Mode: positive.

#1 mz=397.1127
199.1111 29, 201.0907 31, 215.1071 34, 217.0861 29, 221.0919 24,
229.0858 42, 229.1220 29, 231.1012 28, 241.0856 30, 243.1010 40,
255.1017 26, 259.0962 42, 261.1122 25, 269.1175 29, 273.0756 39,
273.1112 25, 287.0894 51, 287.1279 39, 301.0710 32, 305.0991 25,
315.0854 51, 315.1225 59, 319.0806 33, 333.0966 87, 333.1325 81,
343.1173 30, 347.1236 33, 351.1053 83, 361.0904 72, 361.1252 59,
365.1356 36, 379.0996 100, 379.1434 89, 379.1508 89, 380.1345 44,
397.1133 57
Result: Likely metal adduct ion. RT = 528 s

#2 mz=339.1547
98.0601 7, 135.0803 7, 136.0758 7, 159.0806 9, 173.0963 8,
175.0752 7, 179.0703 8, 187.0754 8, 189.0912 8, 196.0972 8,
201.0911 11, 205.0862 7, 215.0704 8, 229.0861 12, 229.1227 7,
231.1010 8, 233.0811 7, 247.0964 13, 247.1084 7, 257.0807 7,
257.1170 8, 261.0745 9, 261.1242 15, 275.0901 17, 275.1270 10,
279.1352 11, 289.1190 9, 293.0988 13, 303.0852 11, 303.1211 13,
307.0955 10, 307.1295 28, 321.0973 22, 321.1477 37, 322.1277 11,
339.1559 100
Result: Ion formula probably C16H23N2O6+. This ion alone may not settle the call. RT = 529 s.
Assigned peaks: 98.0601 = C5H8NO+; 135.0803 = C9H11O+; 136.0758 = C8H10NO+; 159.0806 = C11H11O+; 173.0963 = C12H13O+; 175.0752 = C11H11O2+; 179.0703 = C10H11O3+; 187.0754 = C12H11O2+; 189.0912 = C12H13O2+; 196.0972 = C10H14NO3+; 201.0911 = C13H13O2+; 205.0862 = C12H13O3+; 215.0704 = C13H11O3+; 229.0861 = C14H13O3+; 229.1227 = C15H17O2+; 231.1010 = C14H15O3+; 233.0811 = C13H13O4+; 247.0964 = C14H15O4+; 247.1084 = C13H15N2O3+; 257.0807 = C15H13O4+; 261.1242 = C14H17N2O3+; 289.1190 = C15H17N2O4+; 307.1295 = C15H19N2O5+; 339.1559 = precursor

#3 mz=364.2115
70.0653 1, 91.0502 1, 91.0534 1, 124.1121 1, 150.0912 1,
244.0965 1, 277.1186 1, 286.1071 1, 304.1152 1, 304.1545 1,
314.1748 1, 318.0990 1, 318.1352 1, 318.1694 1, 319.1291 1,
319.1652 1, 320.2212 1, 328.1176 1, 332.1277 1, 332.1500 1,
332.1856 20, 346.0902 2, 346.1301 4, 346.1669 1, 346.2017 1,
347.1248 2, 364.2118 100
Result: Likely formula C20H29NO5 ([M+H]+, ion C20H30NO5+). RT = 527 s.
Assigned peaks: 124.1121 = C8H14N+; 304.1545 = C17H22NO4+; 314.1748 = C19H24NO3+; 332.1856 = C19H26NO4+; 346.2017 = C20H28NO4+; 364.2118 = precursor

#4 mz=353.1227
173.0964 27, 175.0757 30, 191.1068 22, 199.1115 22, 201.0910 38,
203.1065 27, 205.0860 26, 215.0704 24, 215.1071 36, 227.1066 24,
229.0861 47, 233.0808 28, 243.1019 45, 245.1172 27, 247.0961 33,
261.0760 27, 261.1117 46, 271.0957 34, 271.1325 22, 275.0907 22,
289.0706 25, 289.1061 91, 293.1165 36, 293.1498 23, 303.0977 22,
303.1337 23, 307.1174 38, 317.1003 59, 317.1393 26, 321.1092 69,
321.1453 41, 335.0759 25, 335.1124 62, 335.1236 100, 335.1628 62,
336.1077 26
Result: Likely formula C17H20O8 ([M+H]+, ion C17H21O8+). RT = 528 s.
Assigned peaks: 173.0964 = C12H13O+; 175.0757 = C11H11O2+; 191.1068 = C12H15O2+; 199.1115 = C14H15O+; 201.0910 = C13H13O2+; 203.1065 = C13H15O2+; 205.0860 = C12H13O3+; 215.0704 = C13H11O3+; 215.1071 = C14H15O2+; 227.1066 = C15H15O2+; 229.0861 = C14H13O3+; 233.0808 = C13H13O4+; 243.1019 = C15H15O3+; 245.1172 = C15H17O3+; 247.0961 = C14H15O4+; 261.0760 = C14H13O5+; 261.1117 = C15H17O4+; 271.0957 = C16H15O4+; 275.0907 = C15H15O5+; 289.0706 = C15H13O6+; 307.1174 = C16H19O6+; 335.1124 = C17H19O7+

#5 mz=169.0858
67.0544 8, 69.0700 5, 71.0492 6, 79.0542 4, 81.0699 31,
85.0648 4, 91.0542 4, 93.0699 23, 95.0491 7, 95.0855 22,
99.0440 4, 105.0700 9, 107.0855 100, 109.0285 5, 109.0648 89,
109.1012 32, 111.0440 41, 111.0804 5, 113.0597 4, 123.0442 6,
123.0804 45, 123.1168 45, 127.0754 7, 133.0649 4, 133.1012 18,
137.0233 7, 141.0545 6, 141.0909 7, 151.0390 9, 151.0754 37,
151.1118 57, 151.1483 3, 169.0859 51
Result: Likely formula C9H12O3 ([M+H]+, ion C9H13O3+). RT = 530 s.
Assigned peaks: 67.0544 = C5H7+; 69.0700 = C5H9+; 71.0492 = C4H7O+; 79.0542 = C6H7+; 81.0699 = C6H9+; 91.0542 = C7H7+; 93.0699 = C7H9+; 95.0491 = C6H7O+; 95.0855 = C7H11+; 105.0700 = C8H9+; 107.0855 = C8H11+; 109.0285 = C6H5O2+; 109.0648 = C7H9O+; 111.0440 = C6H7O2+; 111.0804 = C7H11O+; 113.0597 = C6H9O2+; 123.0442 = C7H7O2+; 123.0804 = C8H11O+; 127.0754 = C7H11O2+; 141.0545 = C7H9O3+; 141.0909 = C8H13O2+; 151.0754 = C9H11O2+; 169.0859 = precursor

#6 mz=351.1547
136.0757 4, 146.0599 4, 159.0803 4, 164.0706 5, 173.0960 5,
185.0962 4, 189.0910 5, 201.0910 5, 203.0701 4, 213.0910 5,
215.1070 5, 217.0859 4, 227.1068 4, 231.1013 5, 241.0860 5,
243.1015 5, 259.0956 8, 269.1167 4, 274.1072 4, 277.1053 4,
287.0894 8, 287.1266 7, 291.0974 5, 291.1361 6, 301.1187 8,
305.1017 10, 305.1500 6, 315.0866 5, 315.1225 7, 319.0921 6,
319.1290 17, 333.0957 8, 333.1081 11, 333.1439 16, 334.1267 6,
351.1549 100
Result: Ion formula probably C17H23N2O6+. RT = 530 s.
Assigned peaks: 136.0757 = C8H10NO+; 146.0599 = C9H8NO+; 159.0803 = C11H11O+; 164.0706 = C9H10NO2+; 173.0960 = C12H13O+; 185.0962 = C13H13O+; 189.0910 = C12H13O2+; 201.0910 = C13H13O2+; 203.0701 = C12H11O3+; 213.0910 = C14H13O2+; 215.1070 = C14H15O2+; 217.0859 = C13H13O3+; 227.1068 = C15H15O2+; 231.1013 = C14H15O3+; 241.0860 = C15H13O3+; 243.1015 = C15H15O3+; 259.0956 = C15H15O4+; 274.1072 = C15H16NO4+; 291.0974 = C14H15N2O5+; 301.1187 = C16H17N2O4+; 305.1017 = C16H17O6+; 305.1500 = C16H21N2O4+; 319.1290 = C16H19N2O5+; 333.1439 = C17H21N2O5+; 351.1549 = precursor

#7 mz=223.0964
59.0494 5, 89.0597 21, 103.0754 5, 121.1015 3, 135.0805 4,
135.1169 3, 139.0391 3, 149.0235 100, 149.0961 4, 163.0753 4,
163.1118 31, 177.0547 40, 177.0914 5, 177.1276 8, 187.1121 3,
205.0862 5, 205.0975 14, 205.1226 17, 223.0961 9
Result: Tentatively Diethyl phthalate, CCOC(=O)c1ccccc1C(=O)OCC or a related isomer (C12H14O4, [M+H]+). RT = 528 s.
Ranked candidates for C12H14O4 [M+H]+: 0.22 Diethyl phthalate, CCOC(=O)c1ccccc1C(=O)OCC; 0.78 not listed
Assigned peaks: 59.0494 = C3H7O+; 89.0597 = C4H9O2+; 103.0754 = C5H11O2+; 149.0235 = C8H5O3+; 149.0961 = C10H13O+; 163.0753 = C10H11O2+; 177.0547 = C10H9O3+; 177.0914 = C11H13O2+; 205.0862 = C12H13O3+; 223.0961 = precursor

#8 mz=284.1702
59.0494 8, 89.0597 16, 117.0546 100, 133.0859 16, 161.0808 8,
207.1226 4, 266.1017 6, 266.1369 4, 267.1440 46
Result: [M+NH4]+ of C11H22O7; best candidate, uncertain: COC(=O)COCCOCCOCCOCCO. RT = 530 s.
Ranked candidates for C11H22O7 [M+NH4]+: 0.68 COC(=O)COCCOCCOCCOCCO; 0.32 not listed
Assigned peaks: 59.0494 = C3H7O+; 89.0597 = C4H9O2+; 117.0546 = C5H9O3+; 133.0859 = C6H13O3+; 207.1226 = C9H19O5+; 267.1440 = C11H23O7+

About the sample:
Listed for the study as a whole: Synechococcus, environmental samples
MS platform: Q Exactive HF
Preparation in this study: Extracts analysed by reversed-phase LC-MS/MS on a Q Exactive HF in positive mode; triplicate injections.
Method: positive mode LC-MS/MS, Q Exactive HF
Project: DOM Interlab-LCMS 2021 - Lab24
Accession: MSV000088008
